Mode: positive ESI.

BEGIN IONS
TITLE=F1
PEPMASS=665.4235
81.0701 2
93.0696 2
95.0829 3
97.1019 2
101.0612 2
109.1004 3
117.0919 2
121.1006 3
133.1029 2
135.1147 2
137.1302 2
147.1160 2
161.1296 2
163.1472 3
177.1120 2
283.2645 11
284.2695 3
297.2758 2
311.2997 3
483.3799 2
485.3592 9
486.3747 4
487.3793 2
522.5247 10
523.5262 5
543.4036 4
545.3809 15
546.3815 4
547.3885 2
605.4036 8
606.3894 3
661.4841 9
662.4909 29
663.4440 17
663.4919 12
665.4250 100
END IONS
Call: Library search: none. No formula scored well. Losses from the precursor: C2H4O2 to 605.4036, C6H12O6 to 485.3592. Low-mass fragments fit 121.1006 C9H13+, 117.0919 C6H13O2+, 97.1019 C7H13+, 93.0696 C7H9+, 81.0701 C6H9+. RT = 7.3 min

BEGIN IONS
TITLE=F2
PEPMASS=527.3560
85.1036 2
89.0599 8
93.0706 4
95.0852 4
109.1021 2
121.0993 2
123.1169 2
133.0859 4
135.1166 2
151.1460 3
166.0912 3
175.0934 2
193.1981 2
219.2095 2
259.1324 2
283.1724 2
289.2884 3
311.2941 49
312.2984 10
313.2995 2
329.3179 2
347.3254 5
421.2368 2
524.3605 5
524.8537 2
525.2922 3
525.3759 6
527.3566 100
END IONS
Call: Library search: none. No formula scored well. Low-mass fragments fit 95.0852 C7H11+, 93.0706 C7H9+, 89.0599 C4H9O2+. RT = 7.4 min

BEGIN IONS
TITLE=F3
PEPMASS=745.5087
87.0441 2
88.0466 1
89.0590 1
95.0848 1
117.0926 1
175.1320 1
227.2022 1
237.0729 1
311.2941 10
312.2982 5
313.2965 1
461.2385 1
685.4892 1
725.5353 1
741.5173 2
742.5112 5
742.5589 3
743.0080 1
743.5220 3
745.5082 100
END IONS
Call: Likely CCCCCCCCCCCCCCCCCC(=O)OCCOCCOCCOCCOCCOCCOCCOCCOCCOC(C)=O or a close isomer (C38H74O12, [M+Na]+). RT = 7.9 min

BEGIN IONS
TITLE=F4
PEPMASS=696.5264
87.0436 22 C4H7O2+
95.0854 4
121.1017 4 C9H13+
237.0781 3
311.2959 100 C20H39O2+
312.2990 23
399.3954 3
513.3950 5
573.4229 3
633.4365 5
693.4554 37
694.4650 17
696.5255 29 precursor
END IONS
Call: [M+NH4]+ of C36H70O11; a weak lead is CCCCCCCCCCCCCCCCCC(=O)OCCOCCOCCOCCOCCOCCOCCOCCOC(C)=O or something close to it. Another ion of the same compound would help confirm this. Estimated probability 0.70. RT = 7.9 min

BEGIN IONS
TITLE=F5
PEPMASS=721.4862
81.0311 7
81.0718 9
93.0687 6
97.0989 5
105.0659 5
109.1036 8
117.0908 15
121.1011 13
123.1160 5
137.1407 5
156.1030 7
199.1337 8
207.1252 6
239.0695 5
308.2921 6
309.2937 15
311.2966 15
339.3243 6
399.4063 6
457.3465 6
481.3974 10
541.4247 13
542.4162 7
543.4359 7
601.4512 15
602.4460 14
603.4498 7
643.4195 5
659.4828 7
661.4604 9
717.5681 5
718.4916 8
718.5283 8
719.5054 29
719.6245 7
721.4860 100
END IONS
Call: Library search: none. No formula scored well. Low-mass fragments fit 121.1011 C9H13+, 105.0659 C3H9N2O2+. RT = 8.3 min

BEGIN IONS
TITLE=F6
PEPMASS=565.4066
81.0708 9 C6H9+
83.0476 6
105.0706 10 C8H9+
117.0904 25 C6H13O2+
119.0511 6
119.0851 7 C9H11+
121.1021 11 C9H13+
131.0880 9
133.0651 75 C9H9O+
133.1025 9
134.0704 12
135.0780 9
135.1200 6
137.0939 8
139.1132 11
147.1192 7
157.1028 12
159.1142 8
175.1336 19
183.1160 7 C14H15+
185.1356 14
187.1457 8
193.1019 10 C15H13+
203.1437 100 C14H19O+
204.1474 7
215.1429 18 C15H19O+
217.1603 10
264.2709 6
269.2020 7
271.2120 6
283.1976 10
283.2676 9
310.3091 7
349.2598 7
363.2788 8
565.4058 21 precursor
END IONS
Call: Tentatively Canthaxanthin (Euglenanone), CC(C=CC=C(C)C=CC1=C(C)C(=O)CCC1(C)C)=CC=CC=C(C)C=CC=C(C)C=CC1=C(C)C(=O)CCC1(C)C (C40H52O2, [M+H]+). Estimated probability 0.58. RT = 8.4 min.
Chance of each structure for C40H52O2 [M+H]+: Canthaxanthin (Euglenanone), CC(C=CC=C(C)C=CC1=C(C)C(=O)CCC1(C)C)=CC=CC=C(C)C=CC=C(C)C=CC1=C(C)C(=O)CCC1(C)C, p=58%; CC(C=CC=C(C)C=CC1=C(C)C(=O)CCC1(C)C)=CC=CC=C(C)C=CC=C(C)CCC1=C(C)C(=O)C=CC1(C)C, p=5%; something else, p=37%

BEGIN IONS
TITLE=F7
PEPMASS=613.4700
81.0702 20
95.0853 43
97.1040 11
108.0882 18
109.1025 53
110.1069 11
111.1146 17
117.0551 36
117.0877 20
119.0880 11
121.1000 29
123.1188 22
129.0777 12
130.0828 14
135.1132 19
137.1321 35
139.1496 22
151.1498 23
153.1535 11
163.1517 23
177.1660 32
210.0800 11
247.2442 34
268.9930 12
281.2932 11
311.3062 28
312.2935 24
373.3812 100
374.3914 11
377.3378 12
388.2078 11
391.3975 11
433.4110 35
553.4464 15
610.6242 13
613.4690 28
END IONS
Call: Best ion formula, uncertain: C35H65O8+. RT = 8.4 min

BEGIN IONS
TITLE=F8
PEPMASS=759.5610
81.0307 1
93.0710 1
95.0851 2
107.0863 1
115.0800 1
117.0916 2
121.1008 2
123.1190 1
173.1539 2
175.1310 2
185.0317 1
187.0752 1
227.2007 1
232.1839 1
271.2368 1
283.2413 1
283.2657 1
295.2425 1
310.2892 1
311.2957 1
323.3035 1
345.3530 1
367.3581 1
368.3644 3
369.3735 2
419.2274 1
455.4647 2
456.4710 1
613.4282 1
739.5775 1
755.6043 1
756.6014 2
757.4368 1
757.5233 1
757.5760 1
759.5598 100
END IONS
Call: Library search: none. No formula scored well. Low-mass fragments fit 173.1539 C10H21O2+, 121.1008 C9H13+, 117.0916 C6H13O2+, 107.0863 C8H11+, 95.0851 C7H11+. RT = 8.8 min

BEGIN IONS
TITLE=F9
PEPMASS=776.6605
255.2315 8 C16H31O2+
283.2646 100 C18H35O2+
284.2692 19
311.2942 9 C20H39O2+
776.6651 19 precursor
END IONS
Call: Best ion formula, uncertain: C44H90NO9+. Estimated probability 0.66. RT = 9.5 min.
Chance of each structure for C44H86O9 [M+NH4]+: CCCCCCCCCCCCCCCC(=O)OCCOCCOCCOCCOCCOCCOC(=O)CCCCCCCCCCCCCCC, p=30%; something else, p=70%

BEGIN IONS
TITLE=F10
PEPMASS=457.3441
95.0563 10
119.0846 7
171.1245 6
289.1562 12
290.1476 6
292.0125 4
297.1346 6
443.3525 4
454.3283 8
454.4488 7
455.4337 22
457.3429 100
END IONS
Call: Best ion formula, uncertain: C28H45N2O3+. A better scan would help confirm this. RT = 10.0 min

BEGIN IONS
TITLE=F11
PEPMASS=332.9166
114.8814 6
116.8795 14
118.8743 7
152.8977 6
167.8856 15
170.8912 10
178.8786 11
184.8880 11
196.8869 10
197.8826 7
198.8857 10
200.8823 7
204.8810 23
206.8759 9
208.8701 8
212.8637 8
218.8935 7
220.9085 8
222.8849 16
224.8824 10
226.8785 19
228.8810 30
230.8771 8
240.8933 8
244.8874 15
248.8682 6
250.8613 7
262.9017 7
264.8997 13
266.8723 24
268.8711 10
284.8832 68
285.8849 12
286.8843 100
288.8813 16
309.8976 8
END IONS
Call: Likely inorganic or metal-containing ion. Estimated probability 0.80. RT = 10.1 min

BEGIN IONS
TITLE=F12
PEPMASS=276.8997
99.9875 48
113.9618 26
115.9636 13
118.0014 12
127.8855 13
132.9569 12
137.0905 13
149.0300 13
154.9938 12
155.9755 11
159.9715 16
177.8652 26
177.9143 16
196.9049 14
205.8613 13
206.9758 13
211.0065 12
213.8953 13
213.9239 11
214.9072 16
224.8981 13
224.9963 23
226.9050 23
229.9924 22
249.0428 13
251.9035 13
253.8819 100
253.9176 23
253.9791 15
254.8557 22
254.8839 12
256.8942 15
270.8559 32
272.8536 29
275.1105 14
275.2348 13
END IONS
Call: Likely inorganic or metal-containing ion. Estimated probability 0.65. RT = 10.4 min

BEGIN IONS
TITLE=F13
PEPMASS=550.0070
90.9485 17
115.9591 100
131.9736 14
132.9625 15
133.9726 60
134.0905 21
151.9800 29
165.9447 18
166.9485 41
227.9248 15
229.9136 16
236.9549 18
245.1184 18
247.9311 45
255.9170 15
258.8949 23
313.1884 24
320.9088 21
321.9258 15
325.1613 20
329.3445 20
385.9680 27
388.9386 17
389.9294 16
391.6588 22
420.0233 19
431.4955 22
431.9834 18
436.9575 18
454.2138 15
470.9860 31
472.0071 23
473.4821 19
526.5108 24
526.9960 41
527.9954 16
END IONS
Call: Likely inorganic or metal-containing ion. Estimated probability 0.65. RT = 11.4 min

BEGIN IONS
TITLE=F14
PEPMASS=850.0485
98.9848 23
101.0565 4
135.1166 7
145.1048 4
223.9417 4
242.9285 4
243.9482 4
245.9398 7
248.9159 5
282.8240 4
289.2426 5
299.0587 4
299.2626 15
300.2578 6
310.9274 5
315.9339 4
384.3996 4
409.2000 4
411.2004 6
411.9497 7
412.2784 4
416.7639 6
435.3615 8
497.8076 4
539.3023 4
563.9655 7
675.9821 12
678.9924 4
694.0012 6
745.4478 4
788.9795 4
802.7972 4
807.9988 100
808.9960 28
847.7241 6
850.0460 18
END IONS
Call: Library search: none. No formula scored well. Losses from the precursor: C3H6 to 807.9988. Low-mass fragments fit 135.1166 C10H15+. RT = 12.2 min

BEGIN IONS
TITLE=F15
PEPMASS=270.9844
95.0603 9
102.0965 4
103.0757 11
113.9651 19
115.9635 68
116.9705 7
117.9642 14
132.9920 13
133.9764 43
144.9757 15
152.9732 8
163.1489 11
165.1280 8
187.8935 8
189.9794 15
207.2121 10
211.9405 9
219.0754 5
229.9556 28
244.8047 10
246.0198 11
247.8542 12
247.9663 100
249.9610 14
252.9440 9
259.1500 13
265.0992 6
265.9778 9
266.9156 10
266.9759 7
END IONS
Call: Likely inorganic or metal-containing ion. Estimated probability 0.65. RT = 12.4 min

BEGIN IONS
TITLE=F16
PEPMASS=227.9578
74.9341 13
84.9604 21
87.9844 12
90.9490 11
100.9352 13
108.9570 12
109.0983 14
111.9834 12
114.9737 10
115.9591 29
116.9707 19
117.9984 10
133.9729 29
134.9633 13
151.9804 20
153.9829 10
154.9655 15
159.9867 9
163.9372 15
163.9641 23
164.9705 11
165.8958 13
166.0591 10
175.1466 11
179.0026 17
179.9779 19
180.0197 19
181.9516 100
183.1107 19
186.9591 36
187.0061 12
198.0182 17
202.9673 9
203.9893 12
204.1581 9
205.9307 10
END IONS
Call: Likely inorganic or metal-containing ion. Estimated probability 0.65. RT = 12.7 min

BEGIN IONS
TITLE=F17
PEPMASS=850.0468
170.0246 6
185.9487 8
212.9180 8
226.9029 5
228.9113 9 C3HO8S2+
236.9608 5
245.9391 26
297.9572 5
319.9309 6
320.9316 5
375.7162 8
395.3179 5
460.7512 6
471.9574 6
538.6103 5
544.9826 5
584.0132 5
613.9627 6
633.5524 5
637.3851 8
645.4161 7
675.9723 15
694.9856 5
697.0068 5
701.7418 6
738.1363 5
761.9174 5
766.5554 5
770.5266 6
779.5236 5
782.8074 5
804.7681 5
807.8187 5
808.0006 100 C33H19KN7O10S3+ loss of C3H6
808.6694 5
809.0040 15
END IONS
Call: Best ion formula, uncertain: C36H25KN7O10S3+. Estimated probability 0.58. RT = 12.8 min

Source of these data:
Species: Homo sapiens
MS platform: maXis
Run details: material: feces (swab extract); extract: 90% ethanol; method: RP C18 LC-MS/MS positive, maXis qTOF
Project: AMG 500 antibiotics 09222016
